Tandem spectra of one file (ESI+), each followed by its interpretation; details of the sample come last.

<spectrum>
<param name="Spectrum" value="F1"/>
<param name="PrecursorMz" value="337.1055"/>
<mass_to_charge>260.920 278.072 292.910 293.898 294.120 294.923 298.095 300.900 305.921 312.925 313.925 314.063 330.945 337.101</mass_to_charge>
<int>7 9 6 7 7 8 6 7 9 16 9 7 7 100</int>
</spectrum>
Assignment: Ion formula probably C18H18NaO5+. Another ion of the same compound would help confirm this. Eluted at 4.9 min.

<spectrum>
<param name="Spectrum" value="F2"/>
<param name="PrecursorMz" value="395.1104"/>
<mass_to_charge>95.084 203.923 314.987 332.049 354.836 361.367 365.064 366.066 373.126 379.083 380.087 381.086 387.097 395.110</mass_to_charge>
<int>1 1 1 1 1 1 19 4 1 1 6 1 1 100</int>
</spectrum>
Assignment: C20H20NaO7+; most likely C20H20O7 as [M+Na]+. No structure assigned. A better scan would help confirm this. Eluted at 4.9 min.
Peak assignments: m/z 95.084 C7H11+; m/z 365.064 C18H14NaO7+; m/z 395.110 C20H20NaO7+ precursor

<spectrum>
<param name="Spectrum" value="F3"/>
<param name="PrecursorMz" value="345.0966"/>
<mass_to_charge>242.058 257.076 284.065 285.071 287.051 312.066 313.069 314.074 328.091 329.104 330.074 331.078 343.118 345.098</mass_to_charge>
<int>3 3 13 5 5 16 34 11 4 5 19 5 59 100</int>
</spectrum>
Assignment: Ion formula C18H17O7+; adduct and structure open. A better scan would help confirm this. Eluted at 4.9 min.

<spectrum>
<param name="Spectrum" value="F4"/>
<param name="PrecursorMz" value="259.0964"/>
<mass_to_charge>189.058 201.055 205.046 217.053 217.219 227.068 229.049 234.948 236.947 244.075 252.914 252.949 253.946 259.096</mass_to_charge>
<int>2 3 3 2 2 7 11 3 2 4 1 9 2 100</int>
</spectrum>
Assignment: C15H15O4+; most likely C15H14O4 as [M+H]+. No structure assigned. Eluted at 5.0 min.

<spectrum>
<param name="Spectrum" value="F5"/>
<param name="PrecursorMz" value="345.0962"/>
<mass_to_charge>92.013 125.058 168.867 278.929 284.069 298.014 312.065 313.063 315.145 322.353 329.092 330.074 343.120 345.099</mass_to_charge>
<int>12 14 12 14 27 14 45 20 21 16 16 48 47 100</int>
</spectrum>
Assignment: C18H17O7+; most likely C18H16O7 as [M+H]+. No structure assigned. Eluted at 5.0 min.

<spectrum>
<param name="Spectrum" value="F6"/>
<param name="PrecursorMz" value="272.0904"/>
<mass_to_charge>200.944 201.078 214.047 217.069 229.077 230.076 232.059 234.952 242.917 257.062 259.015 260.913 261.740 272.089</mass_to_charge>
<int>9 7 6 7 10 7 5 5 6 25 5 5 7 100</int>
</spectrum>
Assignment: Ion formula C15H14NO4+; adduct and structure open. A better scan would help confirm this. Eluted at 5.0 min.

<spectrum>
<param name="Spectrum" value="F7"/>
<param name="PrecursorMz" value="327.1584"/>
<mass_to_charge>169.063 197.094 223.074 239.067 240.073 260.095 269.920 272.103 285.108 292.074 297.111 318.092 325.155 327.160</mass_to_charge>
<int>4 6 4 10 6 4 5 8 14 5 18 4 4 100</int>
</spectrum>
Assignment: Ion formula probably C20H23O4+. Eluted at 5.0 min.

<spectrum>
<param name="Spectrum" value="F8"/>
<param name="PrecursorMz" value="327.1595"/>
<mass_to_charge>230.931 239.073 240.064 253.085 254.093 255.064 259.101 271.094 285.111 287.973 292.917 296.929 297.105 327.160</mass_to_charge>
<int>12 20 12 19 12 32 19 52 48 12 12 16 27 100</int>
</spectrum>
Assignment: C20H23O4+; most likely C20H22O4 as [M+H]+. No structure assigned. Eluted at 5.0 min.

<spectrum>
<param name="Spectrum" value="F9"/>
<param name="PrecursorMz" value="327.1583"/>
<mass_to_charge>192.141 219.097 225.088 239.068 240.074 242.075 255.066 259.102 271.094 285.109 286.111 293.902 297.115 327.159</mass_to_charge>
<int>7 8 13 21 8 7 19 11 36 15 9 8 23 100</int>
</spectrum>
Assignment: Ion formula probably C20H23O4+. Eluted at 5.1 min.

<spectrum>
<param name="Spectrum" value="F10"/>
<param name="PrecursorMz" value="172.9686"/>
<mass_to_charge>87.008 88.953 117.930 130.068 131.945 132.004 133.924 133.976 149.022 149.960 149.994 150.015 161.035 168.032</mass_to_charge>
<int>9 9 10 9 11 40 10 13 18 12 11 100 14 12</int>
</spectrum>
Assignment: Unknown. Eluted at 5.2 min.

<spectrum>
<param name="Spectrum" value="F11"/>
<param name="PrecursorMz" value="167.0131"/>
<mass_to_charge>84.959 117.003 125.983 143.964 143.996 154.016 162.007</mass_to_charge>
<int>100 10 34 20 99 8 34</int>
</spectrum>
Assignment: Reads as inorganic or metal-containing ion. Eluted at 5.2 min.

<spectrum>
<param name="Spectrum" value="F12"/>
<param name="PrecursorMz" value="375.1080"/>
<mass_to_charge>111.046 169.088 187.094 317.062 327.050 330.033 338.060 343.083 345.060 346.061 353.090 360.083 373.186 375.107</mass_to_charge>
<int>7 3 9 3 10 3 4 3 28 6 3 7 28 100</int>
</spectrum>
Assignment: Ion formula C19H19O8+; adduct and structure open. A better scan would help confirm this. Eluted at 5.2 min.

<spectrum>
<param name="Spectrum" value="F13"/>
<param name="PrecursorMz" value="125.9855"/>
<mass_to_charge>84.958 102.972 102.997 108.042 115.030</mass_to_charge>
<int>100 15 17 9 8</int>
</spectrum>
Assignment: Probably not a sample metabolite as such: calcium adduct ion, CaC3H4NO2+. A better scan would help confirm this. Eluted at 5.2 min.

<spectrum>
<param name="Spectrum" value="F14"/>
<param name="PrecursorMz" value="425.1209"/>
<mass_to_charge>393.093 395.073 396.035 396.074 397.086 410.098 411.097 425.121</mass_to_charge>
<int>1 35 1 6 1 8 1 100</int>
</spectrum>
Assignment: Likely Nobiletin, COc1ccc(-c2cc(=O)c3c(OC)c(OC)c(OC)c(OC)c3o2)cc1OC (C21H22O8, [M+Na]+). Likely class: Flavonoids. Eluted at 5.2 min.
Chance of each structure for C21H22O8 [M+Na]+: Nobiletin, COc1ccc(-c2cc(=O)c3c(OC)c(OC)c(OC)c(OC)c3o2)cc1OC 71%; not listed 29%
Peak assignments: m/z 395.073 C19H16NaO8+; m/z 425.121 C21H22NaO8+ precursor

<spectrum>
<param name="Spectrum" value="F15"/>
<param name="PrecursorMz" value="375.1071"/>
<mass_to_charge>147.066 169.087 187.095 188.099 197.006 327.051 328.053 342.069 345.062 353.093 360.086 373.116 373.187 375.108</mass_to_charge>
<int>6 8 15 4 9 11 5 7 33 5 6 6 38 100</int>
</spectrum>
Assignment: Ion formula C19H19O8+; adduct and structure open. A better scan would help confirm this. Eluted at 5.2 min.

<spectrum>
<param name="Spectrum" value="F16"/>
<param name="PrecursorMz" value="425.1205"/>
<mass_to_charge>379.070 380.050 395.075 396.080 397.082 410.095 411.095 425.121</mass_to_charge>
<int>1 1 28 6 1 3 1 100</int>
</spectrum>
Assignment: Likely Nobiletin, COc1ccc(-c2cc(=O)c3c(OC)c(OC)c(OC)c(OC)c3o2)cc1OC (C21H22O8, [M+Na]+). Eluted at 5.2 min.
Chance of each structure for C21H22O8 [M+Na]+: Nobiletin, COc1ccc(-c2cc(=O)c3c(OC)c(OC)c(OC)c(OC)c3o2)cc1OC 72%; not listed 28%
Peak assignments: m/z 395.075 C19H16NaO8+; m/z 425.121 C21H22NaO8+ precursor

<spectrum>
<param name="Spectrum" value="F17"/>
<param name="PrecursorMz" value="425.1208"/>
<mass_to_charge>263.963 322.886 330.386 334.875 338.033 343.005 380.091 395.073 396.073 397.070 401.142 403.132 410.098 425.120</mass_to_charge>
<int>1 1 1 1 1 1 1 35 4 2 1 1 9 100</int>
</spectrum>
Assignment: C21H22NaO8+; most likely C21H22O8 as [M+Na]+. No structure assigned. Likely class: Flavonoids. Eluted at 5.3 min.
Peak assignments: m/z 395.073 C19H16NaO8+; m/z 425.120 C21H22NaO8+ precursor

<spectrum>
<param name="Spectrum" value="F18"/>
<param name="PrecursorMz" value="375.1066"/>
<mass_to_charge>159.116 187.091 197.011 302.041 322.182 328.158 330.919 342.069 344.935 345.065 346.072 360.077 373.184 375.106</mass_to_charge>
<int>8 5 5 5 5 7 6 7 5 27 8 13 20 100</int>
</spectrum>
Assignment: Ion formula probably C19H19O8+. Eluted at 5.3 min.

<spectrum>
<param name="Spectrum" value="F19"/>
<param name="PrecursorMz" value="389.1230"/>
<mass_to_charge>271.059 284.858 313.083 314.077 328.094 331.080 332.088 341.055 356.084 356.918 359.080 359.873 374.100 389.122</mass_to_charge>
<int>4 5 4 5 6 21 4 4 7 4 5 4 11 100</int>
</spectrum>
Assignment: C20H21O8+; most likely C20H20O8 as [M+H]+. No structure assigned. Eluted at 5.4 min.

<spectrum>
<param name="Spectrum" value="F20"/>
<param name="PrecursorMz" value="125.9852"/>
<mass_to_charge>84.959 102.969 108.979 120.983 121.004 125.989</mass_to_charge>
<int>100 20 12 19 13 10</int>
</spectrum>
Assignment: Probably not a sample metabolite as such: calcium adduct ion, CaC3H4NO2+. Eluted at 5.4 min.

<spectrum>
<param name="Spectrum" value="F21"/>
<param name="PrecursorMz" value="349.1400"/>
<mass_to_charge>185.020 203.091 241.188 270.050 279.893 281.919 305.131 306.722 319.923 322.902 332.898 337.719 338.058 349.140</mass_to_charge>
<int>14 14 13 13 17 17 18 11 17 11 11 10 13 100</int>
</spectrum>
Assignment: Ion formula probably C20H22NaO4+. Another ion of the same compound would help confirm this. Some main peaks are unassigned, so the spectrum may be mixed. Eluted at 5.4 min.

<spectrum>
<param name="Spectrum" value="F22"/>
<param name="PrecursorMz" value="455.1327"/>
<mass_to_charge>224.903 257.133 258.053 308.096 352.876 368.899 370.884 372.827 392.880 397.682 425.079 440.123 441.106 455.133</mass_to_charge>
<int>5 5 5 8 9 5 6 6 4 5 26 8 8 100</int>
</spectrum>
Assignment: Ion formula probably C22H24NaO9+. A better scan would help confirm this. Eluted at 5.5 min.

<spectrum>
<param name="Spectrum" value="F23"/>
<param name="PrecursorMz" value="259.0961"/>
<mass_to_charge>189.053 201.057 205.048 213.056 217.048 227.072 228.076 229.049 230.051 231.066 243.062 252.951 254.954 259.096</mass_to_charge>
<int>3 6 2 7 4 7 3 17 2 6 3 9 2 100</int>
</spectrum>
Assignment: Ion formula C15H15O4+; adduct and structure open. Eluted at 5.5 min.

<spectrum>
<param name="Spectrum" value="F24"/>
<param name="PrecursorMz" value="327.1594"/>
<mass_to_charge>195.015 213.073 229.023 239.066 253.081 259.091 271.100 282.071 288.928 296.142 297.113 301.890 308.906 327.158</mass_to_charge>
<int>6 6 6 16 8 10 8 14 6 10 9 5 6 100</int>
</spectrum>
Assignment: Ion formula probably C20H23O4+. Eluted at 5.6 min.

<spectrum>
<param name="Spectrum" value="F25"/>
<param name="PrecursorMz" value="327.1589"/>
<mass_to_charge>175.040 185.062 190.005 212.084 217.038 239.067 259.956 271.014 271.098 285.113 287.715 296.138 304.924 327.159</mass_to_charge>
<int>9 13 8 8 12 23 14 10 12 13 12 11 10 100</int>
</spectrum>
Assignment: Ion formula probably C20H23O4+. Eluted at 5.6 min.

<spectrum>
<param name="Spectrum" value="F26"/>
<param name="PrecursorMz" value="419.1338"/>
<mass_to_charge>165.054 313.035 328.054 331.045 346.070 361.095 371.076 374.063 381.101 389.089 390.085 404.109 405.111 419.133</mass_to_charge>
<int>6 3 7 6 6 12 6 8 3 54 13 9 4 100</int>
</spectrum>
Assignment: Tentatively 7-Hydroxy-3,3',4',5,6,8-hexamethoxyflavone, COc1ccc(-c2oc3c(OC)c(O)c(OC)c(OC)c3c(=O)c2OC)cc1OC or a related isomer (C21H22O9, [M+H]+). Likely class: Flavonoids. Eluted at 5.6 min.
Chance of each structure for C21H22O9 [M+H]+: COc1ccc(-c2oc3c(OC)c(OC)c(OC)c(O)c3c(=O)c2OC)cc1OC 30%; Natsudaidain, COc1ccc(-c2oc3c(OC)c(OC)c(OC)c(OC)c3c(=O)c2O)cc1OC 7%; 7-Hydroxy-3,3',4',5,6,8-hexamethoxyflavone, COc1ccc(-c2oc3c(OC)c(O)c(OC)c(OC)c3c(=O)c2OC)cc1OC 5%; Gardenin A, COc1cc(-c2cc(=O)c3c(O)c(OC)c(OC)c(OC)c3o2)cc(OC)c1OC 3%; not listed 55%
Peak assignments: m/z 165.054 C9H9O3+; m/z 331.045 C16H11O8+; m/z 371.076 C19H15O8+; m/z 389.089 C19H17O9+; m/z 419.133 C21H23O9+ precursor

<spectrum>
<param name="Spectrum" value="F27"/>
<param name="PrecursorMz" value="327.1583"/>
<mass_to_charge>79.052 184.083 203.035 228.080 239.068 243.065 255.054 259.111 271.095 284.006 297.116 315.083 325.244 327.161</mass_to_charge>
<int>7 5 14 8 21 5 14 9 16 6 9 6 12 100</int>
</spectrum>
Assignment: C20H23O4+; most likely C20H22O4 as [M+H]+. No structure assigned. Eluted at 5.7 min.

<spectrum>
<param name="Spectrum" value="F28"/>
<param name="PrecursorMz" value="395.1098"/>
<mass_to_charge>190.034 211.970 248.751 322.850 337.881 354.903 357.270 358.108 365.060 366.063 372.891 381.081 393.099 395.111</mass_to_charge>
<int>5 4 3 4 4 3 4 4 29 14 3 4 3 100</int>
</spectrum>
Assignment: Ion formula probably C20H20NaO7+. Eluted at 5.7 min.

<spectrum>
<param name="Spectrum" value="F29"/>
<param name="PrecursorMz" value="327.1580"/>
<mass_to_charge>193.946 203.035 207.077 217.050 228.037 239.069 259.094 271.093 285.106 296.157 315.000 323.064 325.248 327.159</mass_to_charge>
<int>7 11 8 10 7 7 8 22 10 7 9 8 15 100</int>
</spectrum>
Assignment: Ion formula probably C20H23O4+. Eluted at 5.7 min.

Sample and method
Source: Citrus sinensis
Instrument: maXis 4G
Preparation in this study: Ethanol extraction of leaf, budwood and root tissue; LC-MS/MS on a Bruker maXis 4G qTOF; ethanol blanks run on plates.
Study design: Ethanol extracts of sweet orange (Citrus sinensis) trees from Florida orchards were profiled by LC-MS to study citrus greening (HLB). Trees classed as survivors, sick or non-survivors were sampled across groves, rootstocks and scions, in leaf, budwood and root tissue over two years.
Strain: Valencia scion
Material: Leaf
Genotype: rootstock Swingle
Extract: ethanol
Disease rating: 3
Setting: orchard grove
Title: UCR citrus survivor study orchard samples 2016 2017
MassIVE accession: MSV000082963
